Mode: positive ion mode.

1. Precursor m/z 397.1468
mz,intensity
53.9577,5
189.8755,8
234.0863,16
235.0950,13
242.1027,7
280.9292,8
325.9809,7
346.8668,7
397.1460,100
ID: Ion formula probably C17H26NaO9+. It comes off at 1.9 min.

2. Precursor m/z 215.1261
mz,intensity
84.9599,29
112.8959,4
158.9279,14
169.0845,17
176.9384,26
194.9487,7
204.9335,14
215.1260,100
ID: Likely inorganic or metal-containing ion. (p = 0.80). It comes off at 1.8 min.

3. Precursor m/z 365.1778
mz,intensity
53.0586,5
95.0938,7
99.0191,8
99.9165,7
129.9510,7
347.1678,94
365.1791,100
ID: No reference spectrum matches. No formula scored well. Mass differences fit H2O to 347.1678. Fragments with one fitting formula: 99.0191 C3H3N2O2+. It comes off at 1.8 min.

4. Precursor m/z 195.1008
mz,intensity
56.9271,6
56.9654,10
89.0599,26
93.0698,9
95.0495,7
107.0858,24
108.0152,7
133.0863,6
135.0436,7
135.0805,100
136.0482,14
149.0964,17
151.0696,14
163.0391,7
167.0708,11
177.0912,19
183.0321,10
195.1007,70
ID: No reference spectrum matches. No formula scored well. Mass differences fit H2O to 177.0912, CH2O2 to 149.0964, C2H4O2 to 135.0805. Fragments with one fitting formula: 167.0708 C9H11O3+, 149.0964 C10H13O+, 135.0805 C9H11O+, 133.0863 C6H13O3+, 107.0858 C8H11+, 95.0495 C6H7O+, 93.0698 C7H9+, 89.0599 C4H9O2+. It comes off at 1.4 min.

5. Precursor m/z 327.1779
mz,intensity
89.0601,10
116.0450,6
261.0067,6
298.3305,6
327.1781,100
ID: The ion is C15H28NaO6+. A better scan would help confirm this. It comes off at 2.0 min.

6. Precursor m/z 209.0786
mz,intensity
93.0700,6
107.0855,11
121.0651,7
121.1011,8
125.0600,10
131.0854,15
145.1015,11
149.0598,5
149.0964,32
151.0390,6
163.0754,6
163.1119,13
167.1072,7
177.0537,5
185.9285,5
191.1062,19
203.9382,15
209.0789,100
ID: Likely inorganic or metal-containing ion. A better scan would help confirm this. (p = 0.78). It comes off at 1.8 min.

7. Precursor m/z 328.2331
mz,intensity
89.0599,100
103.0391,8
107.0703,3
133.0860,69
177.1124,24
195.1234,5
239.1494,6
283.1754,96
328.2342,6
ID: Tentatively CCOCCOCCOCCOCCOCCOCCO (C14H30O7, [M+NH4]+). Class: Organooxygen compounds. (p = 0.63). It comes off at 1.4 min.
Possible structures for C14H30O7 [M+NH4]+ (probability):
- CCOCCOCCOCCOCCOCCOCCO: 0.63
- something else: 0.37
Fragment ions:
- 89.0599 C4H9O2+
- 103.0391 C4H7O3+
- 133.0860 C6H13O3+
- 177.1124 C8H17O4+
- 195.1234 C8H19O5+
- 239.1494 C10H23O6+ loss of C4H11NO
- 283.1754 C12H27O7+ loss of C2H7N
- 328.2342 precursor

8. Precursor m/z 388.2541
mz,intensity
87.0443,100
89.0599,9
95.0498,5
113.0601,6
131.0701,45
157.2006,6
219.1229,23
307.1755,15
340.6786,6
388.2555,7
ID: Tentatively Octaethylene glycol, OCCOCCOCCOCCOCCOCCOCCOCCO (C16H34O9, [M+NH4]+). Class: Organooxygen compounds. (p = 0.65). It comes off at 1.9 min.
Possible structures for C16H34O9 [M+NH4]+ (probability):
- Octaethylene glycol, OCCOCCOCCOCCOCCOCCOCCOCCO: 0.65
- something else: 0.35
Fragment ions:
- 87.0443 C4H7O2+
- 89.0599 C4H9O2+
- 95.0498 C6H7O+
- 113.0601 C6H9O2+
- 131.0701 C6H11O3+
- 307.1755 C14H27O7+ loss of C2H11NO2
- 388.2555 precursor

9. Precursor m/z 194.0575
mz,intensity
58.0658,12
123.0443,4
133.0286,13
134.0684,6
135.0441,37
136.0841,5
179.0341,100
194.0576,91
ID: Likely calcium adduct ion: CaC4H14N2O4+. (p = 0.63). It comes off at 2.0 min.

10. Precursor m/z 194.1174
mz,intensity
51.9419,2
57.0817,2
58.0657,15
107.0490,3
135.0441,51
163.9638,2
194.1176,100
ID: Likely formula C11H16NO2 ([M]+, ion C11H16NO2+). (p = 0.88). It comes off at 1.5 min.
Possible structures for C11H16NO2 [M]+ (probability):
- (4-carboxyphenyl)methyl-trimethylazanium, C[N+](C)(C)Cc1ccc(C(=O)O)cc1: 0.52
- (3-carboxyphenyl)methyl-trimethylazanium, C[N+](C)(C)Cc1cccc(C(=O)O)c1: 0.06
- something else: 0.42
Fragment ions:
- 58.0657 C3H8N+
- 107.0490 C7H7O+ loss of C4H9NO
- 135.0441 C8H7O2+ loss of C3H9N
- 194.1176 precursor

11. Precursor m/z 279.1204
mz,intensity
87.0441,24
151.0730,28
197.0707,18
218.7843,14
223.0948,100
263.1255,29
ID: Ion formula probably C13H20NaO5+. A better scan would help confirm this. (p = 0.87). It comes off at 1.8 min.
Fragment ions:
- 87.0441 C4H7O2+
- 151.0730 C7H12NaO2+
- 223.0948 C10H16NaO4+ loss of C3H4O

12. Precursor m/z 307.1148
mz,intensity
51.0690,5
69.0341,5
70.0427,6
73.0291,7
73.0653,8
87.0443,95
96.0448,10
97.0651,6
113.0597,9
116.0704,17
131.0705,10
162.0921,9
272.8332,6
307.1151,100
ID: Likely formula C14H20O6 ([M+Na]+, ion C14H20NaO6+). (p = 0.90). It comes off at 2.1 min.
Fragment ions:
- 69.0341 C4H5O+
- 73.0291 C3H5O2+
- 73.0653 C4H9O+
- 87.0443 C4H7O2+
- 97.0651 C6H9O+
- 113.0597 C6H9O2+
- 131.0705 C6H11O3+
- 307.1151 precursor

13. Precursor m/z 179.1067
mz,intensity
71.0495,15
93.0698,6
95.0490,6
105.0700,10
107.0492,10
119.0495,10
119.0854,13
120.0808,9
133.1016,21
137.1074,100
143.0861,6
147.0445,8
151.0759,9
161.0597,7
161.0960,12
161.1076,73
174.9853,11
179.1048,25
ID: The ion is C11H15O2+. Some main peaks are unassigned, so the spectrum may be mixed. It comes off at 1.4 min.

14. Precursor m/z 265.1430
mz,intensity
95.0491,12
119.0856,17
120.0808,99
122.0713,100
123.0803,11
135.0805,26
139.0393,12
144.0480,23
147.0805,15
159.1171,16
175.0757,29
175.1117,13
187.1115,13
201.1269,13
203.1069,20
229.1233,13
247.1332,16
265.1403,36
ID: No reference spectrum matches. No formula scored well. Mass differences fit H2O to 247.1332, CH2O2 + H2O to 201.1269, C6H10O4 to 119.0856. Fragments with one fitting formula: 159.1171 C12H15+, 139.0393 C7H7O3+, 135.0805 C9H11O+, 123.0803 C8H11O+, 122.0713 C6H8N3+, 120.0808 C8H10N+, 119.0856 C9H11+, 95.0491 C6H7O+. It comes off at 1.3 min.

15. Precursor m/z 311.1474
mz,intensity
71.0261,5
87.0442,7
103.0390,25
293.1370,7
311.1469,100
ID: Ion formula probably C14H24NaO6+. A better scan would help confirm this. (p = 0.67). It comes off at 1.6 min.
Fragment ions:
- 87.0442 C4H7O2+
- 103.0390 C4H7O3+
- 293.1370 C14H22NaO5+ loss of H2O
- 311.1469 precursor

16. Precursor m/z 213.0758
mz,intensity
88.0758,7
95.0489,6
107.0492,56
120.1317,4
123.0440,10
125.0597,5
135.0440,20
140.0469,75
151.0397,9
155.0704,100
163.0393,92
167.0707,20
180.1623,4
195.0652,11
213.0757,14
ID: Likely Danielone, COc1cc(C(=O)CO)cc(OC)c1O (C10H12O5, [M+H]+). Class: Organooxygen compounds. (p = 0.75). It comes off at 1.7 min.
Possible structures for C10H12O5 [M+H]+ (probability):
- Danielone, COc1cc(C(=O)CO)cc(OC)c1O: 0.75
- something else: 0.25
Fragment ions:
- 95.0489 C6H7O+
- 107.0492 C7H7O+
- 123.0440 C7H7O2+ loss of C3H6O3
- 125.0597 C7H9O2+ loss of C3H4O3
- 135.0440 C8H7O2+ methylenedioxybenzyl or methoxybenzoyl
- 140.0469 C7H8O3+•
- 151.0397 C8H7O3+ loss of C2H6O2
- 155.0704 C8H11O3+ loss of C2H2O2
- 163.0393 C9H7O3+ loss of CH6O2
- 167.0707 C9H11O3+ loss of CH2O2
- 195.0652 C10H11O4+ loss of H2O
- 213.0757 precursor

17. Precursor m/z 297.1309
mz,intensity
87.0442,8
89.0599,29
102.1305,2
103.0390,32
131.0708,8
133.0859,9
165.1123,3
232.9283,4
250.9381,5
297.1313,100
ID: Ion formula probably C13H22NaO6+. This ion alone may not settle the call. (p = 0.60). It comes off at 1.6 min.
Fragment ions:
- 87.0442 C4H7O2+
- 89.0599 C4H9O2+
- 103.0390 C4H7O3+
- 131.0708 C6H11O3+
- 133.0859 C6H13O3+
- 165.1123 C7H17O4+
- 297.1313 precursor

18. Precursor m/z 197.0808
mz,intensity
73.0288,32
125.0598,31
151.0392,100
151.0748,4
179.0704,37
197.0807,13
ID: Tentatively beta-Hydroxypropiovanillone, COc1cc(C(=O)CCO)ccc1O (C10H12O4, [M+H]+). Class: Organooxygen compounds. (p = 0.57). It comes off at 1.9 min.
Possible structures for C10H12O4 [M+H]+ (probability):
- beta-Hydroxypropiovanillone, COc1cc(C(=O)CCO)ccc1O: 0.57
- 3-hydroxy-1-(3-hydroxy-4-methoxyphenyl)propan-1-one, COc1ccc(C(=O)CCO)cc1O: 0.03
- something else: 0.40
Fragment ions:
- 73.0288 C3H5O2+
- 125.0598 C7H9O2+ loss of C3H4O2
- 151.0392 C8H7O3+ loss of C2H6O
- 151.0748 C9H11O2+ loss of CH2O2
- 179.0704 C10H11O3+ loss of H2O
- 197.0807 precursor

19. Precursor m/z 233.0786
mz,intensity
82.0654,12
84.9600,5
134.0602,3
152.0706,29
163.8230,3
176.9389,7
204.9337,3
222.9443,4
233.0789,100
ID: Likely inorganic or metal-containing ion. A better scan would help confirm this. (p = 0.78). It comes off at 1.9 min.

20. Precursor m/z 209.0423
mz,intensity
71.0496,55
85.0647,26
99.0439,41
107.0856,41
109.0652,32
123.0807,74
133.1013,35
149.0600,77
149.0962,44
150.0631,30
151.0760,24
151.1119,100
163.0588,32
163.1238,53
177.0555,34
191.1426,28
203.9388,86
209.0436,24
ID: The ion is C8H10NaO5+. This ion alone may not settle the call. It comes off at 1.4 min.

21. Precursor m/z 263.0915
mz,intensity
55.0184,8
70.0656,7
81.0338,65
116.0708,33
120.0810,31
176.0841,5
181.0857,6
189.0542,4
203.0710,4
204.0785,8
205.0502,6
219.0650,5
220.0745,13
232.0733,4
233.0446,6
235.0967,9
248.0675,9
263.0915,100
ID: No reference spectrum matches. No formula scored well. Mass differences fit CO to 235.0967. Fragments with one fitting formula: 120.0810 C8H10N+, 116.0708 C5H10NO2+, 81.0338 C5H5O+, 70.0656 C4H8N+, 55.0184 C3H3O+. It comes off at 2.1 min.

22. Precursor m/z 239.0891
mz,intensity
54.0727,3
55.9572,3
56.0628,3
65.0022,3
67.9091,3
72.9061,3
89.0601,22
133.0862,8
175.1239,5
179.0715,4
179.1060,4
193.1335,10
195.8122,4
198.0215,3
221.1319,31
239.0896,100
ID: The ion is C10H16NaO5+. A better scan would help confirm this. It comes off at 1.9 min.

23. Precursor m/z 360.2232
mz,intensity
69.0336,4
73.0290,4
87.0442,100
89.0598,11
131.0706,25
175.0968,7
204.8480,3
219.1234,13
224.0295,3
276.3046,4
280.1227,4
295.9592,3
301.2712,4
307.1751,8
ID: Ion formula probably C14H34NO9+. This ion alone may not settle the call. (p = 0.85). It comes off at 1.9 min.
Fragment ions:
- 87.0442 C4H7O2+
- 89.0598 C4H9O2+
- 131.0706 C6H11O3+
- 175.0968 C8H15O4+
- 307.1751 C14H27O7+ loss of 2 H2O + NH3

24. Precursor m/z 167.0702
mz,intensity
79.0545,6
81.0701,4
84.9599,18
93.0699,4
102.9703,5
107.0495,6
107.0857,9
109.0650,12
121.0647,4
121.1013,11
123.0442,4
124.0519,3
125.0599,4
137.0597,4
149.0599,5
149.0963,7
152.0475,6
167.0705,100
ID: Likely formula C9H10O3 ([M+H]+, ion C9H11O3+). (p = 0.83). It comes off at 2.0 min.
Fragment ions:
- 79.0545 C6H7+ loss of C3H4O3
- 81.0701 C6H9+ loss of C3H2O3
- 93.0699 C7H9+ loss of C2H2O3
- 107.0495 C7H7O+ loss of C2H4O2
- 109.0650 C7H9O+ loss of C2H2O2
- 121.0647 C8H9O+ loss of CH2O2
- 123.0442 C7H7O2+ loss of C2H4O
- 124.0519 C7H8O2+•
- 125.0599 C7H9O2+ loss of C2H2O
- 137.0597 C8H9O2+ loss of CH2O
- 149.0599 C9H9O2+ loss of H2O
- 152.0475 C8H8O3+•
- 167.0705 precursor

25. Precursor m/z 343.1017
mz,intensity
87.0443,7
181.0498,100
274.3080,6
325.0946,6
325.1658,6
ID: [M+H-H2O]+ of C15H20O10; a weak lead is COc1cc(C(=O)OCC2OC(O)C(O)C(O)C2O)cc(OC)c1O or something close to it. A better scan would help confirm this. (p = 0.53). It comes off at 2.0 min.
Possible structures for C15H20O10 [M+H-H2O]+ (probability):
- COc1cc(C(=O)OCC2OC(O)C(O)C(O)C2O)cc(OC)c1O: 0.53
- Benzoic acid + 1O, 2MeO, O-Hex, COc1cc(C(=O)OC2OC(CO)C(O)C(O)C2O)cc(OC)c1O: 0.03
- something else: 0.44
Fragment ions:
- 87.0443 C4H7O2+
- 181.0498 C9H9O4+

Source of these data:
Sample origin: Homo sapiens
Instrument: Q Exactive
Clinical group: Staphylococcus aureus device infection
Time: day 5
Method: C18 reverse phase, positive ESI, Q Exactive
Extract: ethanol-water (9:1)
Material: feces swab
Treatment: bacteriophage therapy with antibiotics
Study: Bacteriophage
